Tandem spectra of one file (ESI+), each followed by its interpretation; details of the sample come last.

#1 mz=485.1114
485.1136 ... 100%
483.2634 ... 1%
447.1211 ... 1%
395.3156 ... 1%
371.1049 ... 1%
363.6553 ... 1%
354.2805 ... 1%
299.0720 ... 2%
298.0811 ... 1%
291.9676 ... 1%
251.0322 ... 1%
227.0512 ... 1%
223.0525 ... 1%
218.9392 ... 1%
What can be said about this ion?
Tentative composition C23H21F3N2NaO3S+. Another ion of the same compound would help confirm this. RT 9.2 min.

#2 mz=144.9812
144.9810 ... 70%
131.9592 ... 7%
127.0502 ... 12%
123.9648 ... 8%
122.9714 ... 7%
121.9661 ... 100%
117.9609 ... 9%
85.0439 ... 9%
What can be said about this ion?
Likely inorganic or metal-containing ion. Confidence 0.80. RT 10.4 min.

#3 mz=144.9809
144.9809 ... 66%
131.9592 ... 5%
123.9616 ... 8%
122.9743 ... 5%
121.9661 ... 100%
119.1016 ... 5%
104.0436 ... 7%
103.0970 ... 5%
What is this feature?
Likely inorganic or metal-containing ion. Confidence 0.80. RT 10.6 min.

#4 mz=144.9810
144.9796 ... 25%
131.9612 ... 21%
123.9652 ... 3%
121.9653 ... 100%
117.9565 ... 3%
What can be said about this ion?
Likely inorganic or metal-containing ion. Confidence 0.80. RT 10.6 min.

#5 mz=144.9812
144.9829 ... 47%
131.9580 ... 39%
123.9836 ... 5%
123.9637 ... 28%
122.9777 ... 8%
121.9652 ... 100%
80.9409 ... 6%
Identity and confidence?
Likely inorganic or metal-containing ion. Confidence 0.80. RT 10.6 min.

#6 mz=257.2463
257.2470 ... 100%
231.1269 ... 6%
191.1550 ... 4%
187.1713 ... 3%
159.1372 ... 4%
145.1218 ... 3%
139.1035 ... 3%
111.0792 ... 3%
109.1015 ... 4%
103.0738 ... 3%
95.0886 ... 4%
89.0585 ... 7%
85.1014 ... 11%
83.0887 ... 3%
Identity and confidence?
Ion C16H33O2+, likely [M+H]+ of C16H32O2; structure open. RT 10.1 min.

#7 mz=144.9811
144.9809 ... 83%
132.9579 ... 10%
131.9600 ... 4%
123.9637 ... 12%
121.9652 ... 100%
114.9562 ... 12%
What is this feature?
Tentative composition C2H7ClO3P+. This scan alone may not settle the call. Much of the strong signal is not assigned to this ion. RT 10.4 min.

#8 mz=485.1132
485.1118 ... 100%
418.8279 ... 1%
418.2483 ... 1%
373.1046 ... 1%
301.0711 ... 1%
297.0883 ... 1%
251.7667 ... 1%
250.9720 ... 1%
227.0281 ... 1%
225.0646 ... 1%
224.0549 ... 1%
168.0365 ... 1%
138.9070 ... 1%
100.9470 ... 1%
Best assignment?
Tentative composition C23H21F3N2NaO3S+. Another ion of the same compound would help confirm this. Confidence 0.77. RT 9.2 min.

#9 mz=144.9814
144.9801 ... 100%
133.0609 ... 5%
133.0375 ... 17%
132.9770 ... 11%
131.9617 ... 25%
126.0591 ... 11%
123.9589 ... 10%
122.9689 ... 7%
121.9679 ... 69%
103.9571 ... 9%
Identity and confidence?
Likely inorganic or metal-containing ion. Confidence 0.80. RT 10.5 min.

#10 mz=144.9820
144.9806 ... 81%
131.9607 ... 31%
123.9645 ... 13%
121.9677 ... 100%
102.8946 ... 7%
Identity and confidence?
Likely inorganic or metal-containing ion. Confidence 0.80. RT 10.5 min.

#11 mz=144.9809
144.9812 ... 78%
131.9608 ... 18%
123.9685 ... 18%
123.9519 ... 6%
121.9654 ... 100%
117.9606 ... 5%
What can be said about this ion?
Tentative composition C2H7ClO3P+. This scan alone may not settle the call. Much of the strong signal is not assigned to this ion. RT 10.6 min.

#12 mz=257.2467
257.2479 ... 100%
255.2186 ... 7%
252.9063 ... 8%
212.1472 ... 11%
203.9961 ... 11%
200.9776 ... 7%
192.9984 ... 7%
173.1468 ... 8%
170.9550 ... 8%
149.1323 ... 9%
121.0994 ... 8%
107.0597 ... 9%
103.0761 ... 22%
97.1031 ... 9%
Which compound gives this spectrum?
Tentative composition C16H33O2+. RT 10.1 min.

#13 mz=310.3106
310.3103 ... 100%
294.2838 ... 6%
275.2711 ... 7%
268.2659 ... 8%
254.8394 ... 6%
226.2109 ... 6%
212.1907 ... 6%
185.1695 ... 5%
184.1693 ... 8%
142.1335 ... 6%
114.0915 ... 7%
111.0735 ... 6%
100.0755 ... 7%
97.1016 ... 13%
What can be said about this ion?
Tentative composition C20H40NO+. RT 10.4 min.

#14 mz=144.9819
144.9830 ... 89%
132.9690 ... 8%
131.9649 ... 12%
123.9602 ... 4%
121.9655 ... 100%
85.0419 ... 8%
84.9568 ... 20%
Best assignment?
Likely inorganic or metal-containing ion. Confidence 0.80. RT 10.4 min.

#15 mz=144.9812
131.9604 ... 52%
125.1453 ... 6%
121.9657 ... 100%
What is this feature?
Tentative composition C2H7ClO3P+. Much of the strong signal is not assigned to this ion. RT 10.5 min.

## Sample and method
Source: Citrus sinensis
Mass spectrometer: maXis 4G
Material: leaf
Extract: ethanol (100%)
Data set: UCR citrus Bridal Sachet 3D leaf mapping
Keywords: citrus, orange, HLB, greening, leaf
